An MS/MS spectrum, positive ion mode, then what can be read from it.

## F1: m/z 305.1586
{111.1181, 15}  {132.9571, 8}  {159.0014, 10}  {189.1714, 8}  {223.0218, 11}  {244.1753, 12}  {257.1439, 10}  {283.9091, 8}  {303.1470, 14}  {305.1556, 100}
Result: Tentative composition C12H26NaO7+. Another ion of the same compound would help confirm this. RT 0.7 min.

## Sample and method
Species: Homo sapiens
MS platform: maXis
Study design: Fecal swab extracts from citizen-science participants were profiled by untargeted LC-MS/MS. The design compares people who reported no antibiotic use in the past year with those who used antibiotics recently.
Material: feces (swab extract)
Extract: 90% ethanol
Method: RP C18 LC-MS/MS positive, maXis qTOF
Title: AMG 500 antibiotics 09222016
Tags: Fecal, American Gut, antibiotic
